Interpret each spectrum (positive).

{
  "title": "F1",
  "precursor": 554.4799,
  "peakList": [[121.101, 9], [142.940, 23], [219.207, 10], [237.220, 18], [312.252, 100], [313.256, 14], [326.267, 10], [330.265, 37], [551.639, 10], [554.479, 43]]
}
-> Tentatively CC(C)CCCCCCCCCCCC(=O)OC(CCCCCCCCCCC(C)C)CC(=O)NCC(=O)O or a related isomer (C33H63NO5, [M+H]+). RT = 13.5 min.
Peak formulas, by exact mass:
  121.101 C9H13+
  237.220 C16H29O+
  312.252 C18H34NO3+
  326.267 C19H36NO3+
  330.265 C18H36NO4+
  554.479 C33H64NO5+ precursor
Ranked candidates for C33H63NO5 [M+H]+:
  Topostin B-553, CCCCCCCCCCCCCC(CC(=O)NCC(=O)O)OC(=O)CCCCCCCCCCCC(C)C 0.17
  CC(C)CCCCCCCCCCCC(=O)OC(CCCCCCCCCCC(C)C)CC(=O)NCC(=O)O 0.14
  something else 0.69

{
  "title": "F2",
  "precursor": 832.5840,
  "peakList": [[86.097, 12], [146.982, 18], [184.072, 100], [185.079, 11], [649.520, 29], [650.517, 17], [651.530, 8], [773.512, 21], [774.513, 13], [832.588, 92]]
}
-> Best ion formula, uncertain: C46H84NNaO8P+. RT = 13.4 min.
Peak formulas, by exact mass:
  86.097 C5H12N+
  146.982 C2H5NaO4P+
  773.512 C43H75NaO8P+ (C3H9N lost)
  832.588 C46H84NNaO8P+ precursor

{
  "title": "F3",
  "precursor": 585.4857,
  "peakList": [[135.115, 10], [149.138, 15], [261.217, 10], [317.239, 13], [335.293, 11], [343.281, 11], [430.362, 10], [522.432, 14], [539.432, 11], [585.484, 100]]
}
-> The ion is C38H65O4+. This scan alone may not settle the call. RT = 13.2 min

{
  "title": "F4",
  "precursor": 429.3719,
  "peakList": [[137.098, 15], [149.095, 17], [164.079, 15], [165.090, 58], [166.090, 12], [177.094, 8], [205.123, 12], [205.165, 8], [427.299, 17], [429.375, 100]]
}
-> The ion is C29H49O2+. RT = 13.5 min

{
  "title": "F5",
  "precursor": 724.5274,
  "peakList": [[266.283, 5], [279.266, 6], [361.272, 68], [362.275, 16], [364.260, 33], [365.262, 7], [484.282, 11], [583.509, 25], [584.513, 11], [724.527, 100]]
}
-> Tentatively the lipid PE O-36:5 (C41H74NO7P, [M+H]+). RT = 13.7 min.
Peak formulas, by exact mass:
  266.283 C18H36N+
  279.266 C19H35O+
  361.272 C23H37O3+
  484.282 C25H43NO6P+
  583.509 C39H67O3+
  724.527 C41H75NO7P+ precursor

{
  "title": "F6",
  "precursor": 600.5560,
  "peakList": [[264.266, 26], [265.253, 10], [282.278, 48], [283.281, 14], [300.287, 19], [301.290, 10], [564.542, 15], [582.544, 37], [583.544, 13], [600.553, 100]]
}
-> C36H74NO5+; most likely C36H73NO5 as [M+H]+. No structure assigned. RT = 13.6 min.
Peak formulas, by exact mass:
  264.266 C18H34N+
  265.253 C18H33O+
  282.278 C18H36NO+
  300.287 C18H38NO2+
  301.290 C22H37+
  582.544 C36H72NO4+ (H2O lost)
  600.553 C36H74NO5+ precursor

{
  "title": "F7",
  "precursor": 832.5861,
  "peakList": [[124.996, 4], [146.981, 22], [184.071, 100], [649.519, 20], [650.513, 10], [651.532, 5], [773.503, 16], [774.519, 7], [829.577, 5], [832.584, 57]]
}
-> Best ion formula, uncertain: C46H84NNaO8P+. Likely class: Glycerophospholipids. RT = 13.4 min.
Peak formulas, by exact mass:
  146.981 C2H5NaO4P+
  773.503 C43H75NaO8P+ (C3H9N lost)
  832.584 C46H84NNaO8P+ precursor

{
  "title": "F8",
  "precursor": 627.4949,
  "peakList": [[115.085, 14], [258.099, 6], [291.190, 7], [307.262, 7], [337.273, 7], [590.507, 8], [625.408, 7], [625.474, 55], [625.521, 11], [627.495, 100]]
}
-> Best ion formula, uncertain: C40H67O5+. This scan alone may not settle the call. RT = 13.4 min

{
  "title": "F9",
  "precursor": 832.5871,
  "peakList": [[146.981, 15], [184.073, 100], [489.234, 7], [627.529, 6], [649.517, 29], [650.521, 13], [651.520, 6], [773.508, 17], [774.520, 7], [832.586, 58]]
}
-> Best ion formula, uncertain: C46H84NNaO8P+. RT = 13.4 min.
Peak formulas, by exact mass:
  146.981 C2H5NaO4P+
  489.234 C25H39NaO6P+
  773.508 C43H75NaO8P+ (C3H9N lost)
  832.586 C46H84NNaO8P+ precursor

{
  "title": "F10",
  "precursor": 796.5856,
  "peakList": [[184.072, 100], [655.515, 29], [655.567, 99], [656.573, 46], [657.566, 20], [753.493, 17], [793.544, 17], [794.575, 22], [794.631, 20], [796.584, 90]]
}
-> Best ion formula, uncertain: C45H83NO8P+. RT = 13.4 min.
Peak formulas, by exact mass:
  184.072 C5H15NO4P+
  655.567 C43H75O4+
  796.584 C45H83NO8P+ precursor

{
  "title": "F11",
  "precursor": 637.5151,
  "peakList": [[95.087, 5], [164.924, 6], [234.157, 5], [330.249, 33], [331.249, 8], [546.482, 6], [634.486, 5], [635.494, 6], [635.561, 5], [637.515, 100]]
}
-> Best ion formula, uncertain: C40H70NaO4+. Another ion of the same compound would help confirm this. RT = 13.7 min

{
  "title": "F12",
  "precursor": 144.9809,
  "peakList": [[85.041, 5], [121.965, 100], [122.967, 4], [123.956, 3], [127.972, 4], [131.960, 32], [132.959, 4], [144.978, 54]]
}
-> Reads as inorganic or metal-containing ion. RT = 13.5 min

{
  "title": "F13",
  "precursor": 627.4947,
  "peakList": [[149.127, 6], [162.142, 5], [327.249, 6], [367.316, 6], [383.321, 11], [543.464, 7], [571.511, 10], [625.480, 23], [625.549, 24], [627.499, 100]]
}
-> Best ion formula, uncertain: C40H67O5+. This scan alone may not settle the call. RT = 13.2 min

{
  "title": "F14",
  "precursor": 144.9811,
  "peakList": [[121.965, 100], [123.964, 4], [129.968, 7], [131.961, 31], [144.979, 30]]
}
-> Reads as inorganic or metal-containing ion. RT = 13.5 min

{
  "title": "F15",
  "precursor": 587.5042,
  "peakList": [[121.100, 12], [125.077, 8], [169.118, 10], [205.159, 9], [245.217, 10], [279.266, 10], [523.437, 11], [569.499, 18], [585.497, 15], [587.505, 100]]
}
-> Best ion formula, uncertain: C38H67O4+. This scan alone may not settle the call. RT = 13.6 min

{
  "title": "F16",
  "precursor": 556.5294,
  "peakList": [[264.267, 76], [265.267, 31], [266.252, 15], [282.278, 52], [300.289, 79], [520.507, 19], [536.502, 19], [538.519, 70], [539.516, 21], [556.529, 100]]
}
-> Likely the lipid Cer 34:0;O3 (C34H69NO4, [M+H]+). This scan alone may not settle the call. RT = 13.2 min.
Peak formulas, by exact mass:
  264.267 C18H34N+
  282.278 C18H36NO+
  300.289 C18H38NO2+
  520.507 C34H66NO2+ (2 H2O lost)
  538.519 C34H68NO3+ (H2O lost)
  556.529 C34H70NO4+ precursor

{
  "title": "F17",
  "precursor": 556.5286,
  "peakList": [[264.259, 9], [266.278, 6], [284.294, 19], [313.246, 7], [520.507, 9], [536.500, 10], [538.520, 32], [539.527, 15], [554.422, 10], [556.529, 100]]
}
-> Tentatively the lipid Cer 34:0;O3 (C34H69NO4, [M+H]+). RT = 13.2 min.
Peak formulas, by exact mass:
  284.294 C18H38NO+
  520.507 C34H66NO2+ (2 H2O lost)
  538.520 C34H68NO3+ (H2O lost)
  556.529 C34H70NO4+ precursor

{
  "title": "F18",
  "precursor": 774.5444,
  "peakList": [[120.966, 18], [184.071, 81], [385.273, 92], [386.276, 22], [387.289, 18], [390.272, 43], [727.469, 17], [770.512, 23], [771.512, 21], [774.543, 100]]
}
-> Best ion formula, uncertain: C45H77NO7P+. RT = 13.2 min.
Peak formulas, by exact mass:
  184.071 C5H15NO4P+
  387.289 C25H39O3+
  390.272 C20H41NO4P+
  774.543 C45H77NO7P+ precursor

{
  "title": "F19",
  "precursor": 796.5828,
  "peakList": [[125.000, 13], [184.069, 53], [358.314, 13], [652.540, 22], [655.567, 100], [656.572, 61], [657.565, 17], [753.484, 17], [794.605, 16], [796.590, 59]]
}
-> Losses from the precursor: C2H8NO4P to 655.567. RT = 13.4 min

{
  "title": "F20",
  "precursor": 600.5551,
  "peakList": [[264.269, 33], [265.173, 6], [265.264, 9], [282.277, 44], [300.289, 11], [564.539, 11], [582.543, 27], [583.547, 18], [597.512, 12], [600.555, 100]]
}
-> Tentatively the lipid Cer 36:0;O4 (C36H73NO5, [M+H]+). RT = 13.6 min.
Peak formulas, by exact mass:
  264.269 C18H34N+
  282.277 C18H36NO+
  300.289 C18H38NO2+
  582.543 C36H72NO4+ (H2O lost)
  600.555 C36H74NO5+ precursor

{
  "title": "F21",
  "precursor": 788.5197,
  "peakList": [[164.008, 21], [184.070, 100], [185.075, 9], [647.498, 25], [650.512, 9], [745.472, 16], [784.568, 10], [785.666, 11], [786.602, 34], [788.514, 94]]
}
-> Best ion formula, uncertain: C45H75NO8P+. Likely class: Glycerophospholipids. RT = 13.2 min.
Peak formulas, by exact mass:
  745.472 C43H70O8P+ (C2H5N lost)
  788.514 C45H75NO8P+ precursor

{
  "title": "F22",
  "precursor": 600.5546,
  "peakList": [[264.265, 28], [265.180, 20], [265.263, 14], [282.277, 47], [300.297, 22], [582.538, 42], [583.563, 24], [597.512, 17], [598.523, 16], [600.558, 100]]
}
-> Best ion formula, uncertain: C36H74NO5+. RT = 13.7 min

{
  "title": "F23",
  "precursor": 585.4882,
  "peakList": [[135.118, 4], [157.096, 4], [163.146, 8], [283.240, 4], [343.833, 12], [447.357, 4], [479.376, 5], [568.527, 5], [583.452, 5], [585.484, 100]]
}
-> Best ion formula, uncertain: C38H65O4+. This scan alone may not settle the call. RT = 13.3 min

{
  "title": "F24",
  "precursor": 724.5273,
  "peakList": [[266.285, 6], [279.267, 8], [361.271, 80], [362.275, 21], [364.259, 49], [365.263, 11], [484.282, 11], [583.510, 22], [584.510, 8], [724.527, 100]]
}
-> Tentatively the lipid PE O-36:5 (C41H74NO7P, [M+H]+). RT = 13.6 min.
Peak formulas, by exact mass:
  266.285 C18H36N+
  279.267 C19H35O+
  361.271 C23H37O3+
  484.282 C25H43NO6P+
  583.510 C39H67O3+
  584.510 C35H71NO3P+
  724.527 C41H75NO7P+ precursor

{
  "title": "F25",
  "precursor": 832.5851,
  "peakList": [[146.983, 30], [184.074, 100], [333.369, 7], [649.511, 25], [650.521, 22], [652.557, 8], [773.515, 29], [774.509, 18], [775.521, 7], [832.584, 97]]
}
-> Tentatively the lipid PC 40:7 (C48H82NO8P, [M+H]+). RT = 13.5 min.
Peak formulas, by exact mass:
  146.983 C4H4O4P+
  773.515 C45H74O8P+ (C3H9N lost)
  774.509 C44H73NO8P+ (C4H10 lost)
  832.584 C48H83NO8P+ precursor

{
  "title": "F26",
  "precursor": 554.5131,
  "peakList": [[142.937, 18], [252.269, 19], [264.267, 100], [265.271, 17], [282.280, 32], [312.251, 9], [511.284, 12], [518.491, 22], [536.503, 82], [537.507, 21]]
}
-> C34H68NO4+; most likely C34H67NO4 as [M+H]+. No structure assigned. RT = 13.3 min.
Peak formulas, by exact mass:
  252.269 C17H34N+
  264.267 C18H34N+
  282.280 C18H36NO+
  312.251 C18H34NO3+
  518.491 C34H64NO2+ (2 H2O lost)
  536.503 C34H66NO3+ (H2O lost)

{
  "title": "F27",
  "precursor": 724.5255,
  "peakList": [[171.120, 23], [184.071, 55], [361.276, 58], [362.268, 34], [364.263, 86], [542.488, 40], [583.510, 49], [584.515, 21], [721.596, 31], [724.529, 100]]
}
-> Best ion formula, uncertain: C41H75NO7P+. Likely class: Glycerophospholipids. RT = 13.6 min.
Peak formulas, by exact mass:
  184.071 C5H15NO4P+
  362.268 C22H36NO3+
  583.510 C39H67O3+
  724.529 C41H75NO7P+ precursor

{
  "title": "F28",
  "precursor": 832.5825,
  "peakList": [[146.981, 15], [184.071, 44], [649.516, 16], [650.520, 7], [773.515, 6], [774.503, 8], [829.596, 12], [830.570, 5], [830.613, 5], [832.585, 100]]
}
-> Best ion formula, uncertain: C46H84NNaO8P+. RT = 13.5 min.
Peak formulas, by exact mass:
  146.981 C2H5NaO4P+
  774.503 C42H74NNaO8P+ (C4H10 lost)
  832.585 C46H84NNaO8P+ precursor

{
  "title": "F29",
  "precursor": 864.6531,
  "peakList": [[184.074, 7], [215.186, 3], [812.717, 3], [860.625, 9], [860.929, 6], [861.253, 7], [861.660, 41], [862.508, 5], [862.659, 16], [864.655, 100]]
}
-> Best ion formula, uncertain: C48H91NNaO10+. Another ion of the same compound would help confirm this. RT = 13.6 min

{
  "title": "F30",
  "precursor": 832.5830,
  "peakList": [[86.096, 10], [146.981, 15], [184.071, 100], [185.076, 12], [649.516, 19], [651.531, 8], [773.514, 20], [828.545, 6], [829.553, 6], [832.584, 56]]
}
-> Best ion formula, uncertain: C46H84NNaO8P+. RT = 13.2 min.
Peak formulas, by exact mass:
  86.096 C5H12N+
  146.981 C2H5NaO4P+
  832.584 C46H84NNaO8P+ precursor

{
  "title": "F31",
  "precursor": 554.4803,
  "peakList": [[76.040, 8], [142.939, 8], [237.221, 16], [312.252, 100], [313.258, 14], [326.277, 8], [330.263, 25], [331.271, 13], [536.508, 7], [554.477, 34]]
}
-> Tentatively CC(C)CCCCCCCCCCCC(=O)OC(CCCCCCCCCCC(C)C)CC(=O)NCC(=O)O or a related isomer (C33H63NO5, [M+H]+). RT = 13.4 min.
Peak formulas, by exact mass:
  76.040 C2H6NO2+
  237.221 C16H29O+
  312.252 C18H34NO3+
  330.263 C18H36NO4+
  554.477 C33H64NO5+ precursor
Ranked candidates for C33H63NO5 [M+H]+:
  Topostin B-553, CCCCCCCCCCCCCC(CC(=O)NCC(=O)O)OC(=O)CCCCCCCCCCCC(C)C 0.17
  CC(C)CCCCCCCCCCCC(=O)OC(CCCCCCCCCCC(C)C)CC(=O)NCC(=O)O 0.14
  something else 0.69

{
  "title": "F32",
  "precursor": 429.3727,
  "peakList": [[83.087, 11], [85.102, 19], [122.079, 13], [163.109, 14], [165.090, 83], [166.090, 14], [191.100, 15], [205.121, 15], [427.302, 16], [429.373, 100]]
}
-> Best ion formula, uncertain: C29H49O2+. RT = 13.5 min.
Peak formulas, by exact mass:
  85.102 C6H13+
  165.090 C10H13O2+
  205.121 C13H17O2+
  429.373 C29H49O2+ precursor

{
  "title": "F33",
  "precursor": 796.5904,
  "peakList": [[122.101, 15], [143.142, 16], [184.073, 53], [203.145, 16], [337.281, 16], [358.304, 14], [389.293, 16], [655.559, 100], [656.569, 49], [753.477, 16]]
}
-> Likely the lipid PE 40:4 (C45H82NO8P, [M+H]+). This scan alone may not settle the call. RT = 13.2 min.
Peak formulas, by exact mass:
  143.142 C9H19O+
  655.559 C43H75O4+
  656.569 C39H79NO4P+

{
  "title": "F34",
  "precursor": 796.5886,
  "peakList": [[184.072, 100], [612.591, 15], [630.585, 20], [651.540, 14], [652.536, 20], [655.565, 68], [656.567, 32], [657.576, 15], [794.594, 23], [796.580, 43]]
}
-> Best ion formula, uncertain: C45H83NO8P+. Likely class: Glycerophospholipids. RT = 13.4 min.
Peak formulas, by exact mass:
  184.072 C5H15NO4P+
  612.591 C38H78NO4+
  652.536 C39H75NO4P+
  655.565 C43H75O4+
  796.580 C45H83NO8P+ precursor

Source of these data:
Source: Mus musculus
Instrument: maXis
Preparation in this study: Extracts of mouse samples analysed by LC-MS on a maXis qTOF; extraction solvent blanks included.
Project: Steatohepatitis progresses to cancer via immunosuppression of HCC
